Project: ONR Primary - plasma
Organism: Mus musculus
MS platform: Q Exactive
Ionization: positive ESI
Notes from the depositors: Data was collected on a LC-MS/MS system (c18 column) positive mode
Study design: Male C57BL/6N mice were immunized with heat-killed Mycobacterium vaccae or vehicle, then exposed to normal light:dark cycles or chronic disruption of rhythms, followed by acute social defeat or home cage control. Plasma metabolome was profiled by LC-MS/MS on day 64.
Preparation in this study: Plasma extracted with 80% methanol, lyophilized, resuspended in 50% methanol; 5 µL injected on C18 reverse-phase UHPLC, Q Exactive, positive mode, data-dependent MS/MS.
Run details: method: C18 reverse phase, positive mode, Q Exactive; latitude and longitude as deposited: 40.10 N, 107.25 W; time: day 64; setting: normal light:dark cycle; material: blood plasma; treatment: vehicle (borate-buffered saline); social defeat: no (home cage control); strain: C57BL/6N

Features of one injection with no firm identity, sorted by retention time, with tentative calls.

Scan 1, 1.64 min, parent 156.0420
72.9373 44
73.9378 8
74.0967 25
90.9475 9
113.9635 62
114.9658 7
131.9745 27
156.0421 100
Best ion formula, uncertain: C8H7NNaO+. Another ion of the same compound would help confirm this. Much of the strong signal is not assigned to this ion.

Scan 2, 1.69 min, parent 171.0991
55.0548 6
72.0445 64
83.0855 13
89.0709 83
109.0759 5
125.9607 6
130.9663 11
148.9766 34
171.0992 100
Small ions: 109.0759 C6H9N2+. No confident formula. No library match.

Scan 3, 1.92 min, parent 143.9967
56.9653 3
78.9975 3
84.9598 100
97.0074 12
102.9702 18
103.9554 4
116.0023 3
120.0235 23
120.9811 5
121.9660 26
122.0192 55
Reads as inorganic or metal-containing ion. A better scan would help confirm this. Confidence 0.78.

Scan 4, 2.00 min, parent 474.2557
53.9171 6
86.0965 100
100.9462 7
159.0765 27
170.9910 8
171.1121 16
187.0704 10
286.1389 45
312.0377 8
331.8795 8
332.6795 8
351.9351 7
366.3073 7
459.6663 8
[M+H]+ of C20H35N5O8; a weak lead is CC(C)CC(N)C(=O)NC(C)C(=O)NCC(=O)NC(CC(=O)O)C(=O)NC(C(=O)O)C(C)C or something close to it. Likely class: Polypeptides. A better scan would help confirm this. Confidence 0.50.
Assigned peaks: 86.0965 = C5H12N+; 159.0765 = C6H11N2O3+; 171.1121 = C8H15N2O2+; 187.0704 = C7H11N2O4+; 286.1389 = C12H20N3O5+

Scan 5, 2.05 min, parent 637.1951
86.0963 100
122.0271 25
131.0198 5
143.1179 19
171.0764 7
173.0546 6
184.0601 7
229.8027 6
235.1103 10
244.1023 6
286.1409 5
Small ions: 171.0764 C7H11N2O3+, 143.1179 C7H15N2O+, 86.0963 C5H12N+. Often a marker: 86.0963 (leucine or isoleucine immonium); isomers are possible. Formula candidates: C31H33N4O9S+ (88% of fragment height). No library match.

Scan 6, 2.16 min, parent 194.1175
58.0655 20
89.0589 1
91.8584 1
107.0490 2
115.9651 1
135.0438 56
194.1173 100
[M]+ of C11H16NO2; best candidate, uncertain: (4-carboxyphenyl)methyl-trimethylazanium, C[N+](C)(C)Cc1ccc(C(=O)O)cc1. Confidence 0.58.
Assigned peaks: 58.0655 = C3H8N+; 135.0438 = C8H7O2+ (loss of C3H9N); 194.1173 = C11H16NO2+ (precursor)
Structure candidates for C11H16NO2 [M]+, most likely first: (4-carboxyphenyl)methyl-trimethylazanium, C[N+](C)(C)Cc1ccc(C(=O)O)cc1: 0.58; (3-carboxyphenyl)methyl-trimethylazanium, C[N+](C)(C)Cc1cccc(C(=O)O)c1: 0.06; not listed: 0.36

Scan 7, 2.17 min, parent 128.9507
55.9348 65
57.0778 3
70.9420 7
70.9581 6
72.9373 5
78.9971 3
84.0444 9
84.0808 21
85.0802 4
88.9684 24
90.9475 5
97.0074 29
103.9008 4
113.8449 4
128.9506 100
Reads as inorganic or metal-containing ion. Confidence 0.80.

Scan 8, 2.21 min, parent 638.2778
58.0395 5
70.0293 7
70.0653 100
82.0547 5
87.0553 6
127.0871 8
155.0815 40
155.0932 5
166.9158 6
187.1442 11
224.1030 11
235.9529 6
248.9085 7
Best ion formula, uncertain: C27H40N7O11+. Likely class: Polypeptides. A better scan would help confirm this. Confidence 0.86.
Assigned peaks: 70.0293 = C3H4NO+; 70.0653 = C4H8N+; 87.0553 = C3H7N2O+; 127.0871 = C6H11N2O+; 155.0815 = C7H11N2O2+; 155.0932 = C6H11N4O+; 187.1442 = C9H19N2O2+; 224.1030 = C10H14N3O3+

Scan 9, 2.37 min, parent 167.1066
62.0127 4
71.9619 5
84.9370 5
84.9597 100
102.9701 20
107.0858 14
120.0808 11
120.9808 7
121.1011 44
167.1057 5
Precursor loses CH2O2 to 121.1011, C2H4O2 to 107.0858. Small ions: 121.1011 C9H13+, 120.0808 C8H10N+, 107.0858 C8H11+. No confident formula. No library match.

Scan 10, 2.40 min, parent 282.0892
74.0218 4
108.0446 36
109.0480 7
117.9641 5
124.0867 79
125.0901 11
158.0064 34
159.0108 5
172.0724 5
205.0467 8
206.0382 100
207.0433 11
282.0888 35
Small ions: 124.0867 C6H10N3+, 108.0446 C6H6NO+. No confident formula. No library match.

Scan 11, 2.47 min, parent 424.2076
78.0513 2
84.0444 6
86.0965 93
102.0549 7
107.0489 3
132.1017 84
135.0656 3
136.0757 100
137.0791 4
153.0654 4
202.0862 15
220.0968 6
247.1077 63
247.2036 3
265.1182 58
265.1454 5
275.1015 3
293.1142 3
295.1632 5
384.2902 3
[M+H]+ of C20H29N3O7; a weak lead is Glu-Leu-Tyr, CC(C)CC(NC(=O)C(N)CCC(=O)O)C(=O)NC(Cc1ccc(O)cc1)C(=O)O or something close to it. Likely class: Polypeptides. Confidence 0.52.
Assigned peaks: 84.0444 = C4H6NO+; 86.0965 = C5H12N+; 102.0549 = C4H8NO2+; 132.1017 = C6H14NO2+; 136.0757 = C8H10NO+; 202.0862 = C12H12NO2+; 220.0968 = C12H14NO3+; 247.1077 = C13H15N2O3+; 265.1182 = C13H17N2O4+

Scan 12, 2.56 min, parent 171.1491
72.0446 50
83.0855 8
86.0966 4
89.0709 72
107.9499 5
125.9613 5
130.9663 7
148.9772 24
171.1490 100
Ion C9H19N2O+, likely [M+H]+ of C9H18N2O; structure open. Confidence 0.88.
Assigned peaks: 72.0446 = C3H6NO+ (loss of C6H13N); 83.0855 = C6H11+ (loss of C3H8N2O); 86.0966 = C5H12N+ (loss of C4H7NO); 89.0709 = C3H9N2O+ (loss of C6H10); 171.1490 = C9H19N2O+ (precursor)
Structure candidates for C9H18N2O [M+H]+, most likely first: 3-Cyclohexyl-1,1-dimethylurea, CN(C)C(=O)NC1CCCCC1: 0.27; not listed: 0.73

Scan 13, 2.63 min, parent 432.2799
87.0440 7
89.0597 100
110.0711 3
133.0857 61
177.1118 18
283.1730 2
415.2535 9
Likely Nonaethylene glycol, OCCOCCOCCOCCOCCOCCOCCOCCOCCO (C18H38O10, [M+NH4]+). Likely class: Organooxygen compounds. Confidence 0.88.
Assigned peaks: 87.0440 = C4H7O2+; 89.0597 = C4H9O2+ (*CCOCCO); 133.0857 = C6H13O3+ (*CCOCCOCCO); 177.1118 = C8H17O4+ (*CCOCCOCCOCCO); 415.2535 = C18H39O10+ (loss of NH3)
Structure candidates for C18H38O10 [M+NH4]+, most likely first: Nonaethylene glycol, OCCOCCOCCOCCOCCOCCOCCOCCOCCO: 0.88; not listed: 0.12

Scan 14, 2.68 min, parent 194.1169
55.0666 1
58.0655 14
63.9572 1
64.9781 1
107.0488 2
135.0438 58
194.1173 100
[M]+ of C11H16NO2; best candidate, uncertain: (4-carboxyphenyl)methyl-trimethylazanium, C[N+](C)(C)Cc1ccc(C(=O)O)cc1. Confidence 0.58.
Assigned peaks: 58.0655 = C3H8N+; 135.0438 = C8H7O2+ (loss of C3H9N); 194.1173 = C11H16NO2+ (precursor)
Structure candidates for C11H16NO2 [M]+, most likely first: (4-carboxyphenyl)methyl-trimethylazanium, C[N+](C)(C)Cc1ccc(C(=O)O)cc1: 0.58; (3-carboxyphenyl)methyl-trimethylazanium, C[N+](C)(C)Cc1cccc(C(=O)O)c1: 0.06; not listed: 0.36

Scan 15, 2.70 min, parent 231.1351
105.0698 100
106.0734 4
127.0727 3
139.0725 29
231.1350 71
[M+H]+ of C11H14N6; best candidate, uncertain: 2-N-[(2-methylphenyl)methyl]-1,3,5-triazine-2,4,6-triamine, Cc1ccccc1CNc1nc(N)nc(N)n1. Likely class: Benzene and substituted derivatives. Confidence 0.51.
Structure candidates for C11H14N6 [M+H]+, most likely first: 2-N-[(2-methylphenyl)methyl]-1,3,5-triazine-2,4,6-triamine, Cc1ccccc1CNc1nc(N)nc(N)n1: 0.51; 2-N-[(4-methylphenyl)methyl]-1,3,5-triazine-2,4,6-triamine, Cc1ccc(CNc2nc(N)nc(N)n2)cc1: 0.04; not listed: 0.45

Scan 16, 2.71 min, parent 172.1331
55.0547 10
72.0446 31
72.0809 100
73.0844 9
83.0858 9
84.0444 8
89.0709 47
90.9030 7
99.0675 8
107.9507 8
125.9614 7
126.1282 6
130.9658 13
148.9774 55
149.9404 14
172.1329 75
Best ion formula, uncertain: C9H18NO2+. Confidence 0.87.
Assigned peaks: 55.0547 = C4H7+; 72.0446 = C3H6NO+; 72.0809 = C4H10N+; 83.0858 = C6H11+ (loss of C3H7NO2); 84.0444 = C4H6NO+ (loss of C5H12O); 126.1282 = C8H16N+ (loss of CH2O2); 172.1329 = C9H18NO2+ (precursor)

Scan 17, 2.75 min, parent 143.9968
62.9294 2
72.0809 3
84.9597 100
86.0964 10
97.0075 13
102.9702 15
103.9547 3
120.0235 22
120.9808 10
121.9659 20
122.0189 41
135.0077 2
Reads as inorganic or metal-containing ion. A better scan would help confirm this. Confidence 0.78.

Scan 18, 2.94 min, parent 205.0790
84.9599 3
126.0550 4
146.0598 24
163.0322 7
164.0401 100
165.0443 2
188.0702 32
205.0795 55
Ion C11H13N2S+, likely [M+H]+ of C11H12N2S; structure open. Confidence 0.86.
Assigned peaks: 163.0322 = C8H7N2S+ (loss of C3H6); 164.0401 = C8H8N2S+•; 205.0795 = C11H13N2S+ (precursor)
Structure candidates for C11H12N2S [M+H]+, most likely first: 1-methyl-2-prop-2-enylsulfanylbenzimidazole, C=CCSc1nc2ccccc2n1C: 0.07; 6-methyl-2-prop-2-enylsulfanyl-1H-benzimidazole, C=CCSc1nc2ccc(C)cc2[nH]1: 0.05; 6-methyl-3-prop-2-enyl-1,3-benzothiazol-2-imine, C=CCn1c(=N)sc2cc(C)ccc21: 0.03; not listed: 0.85

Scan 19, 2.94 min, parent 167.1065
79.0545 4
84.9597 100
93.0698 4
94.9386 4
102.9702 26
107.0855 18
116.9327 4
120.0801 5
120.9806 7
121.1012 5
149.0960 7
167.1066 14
Composition C10H15O2+; not identified further. Much of the strong signal is not assigned to this ion.
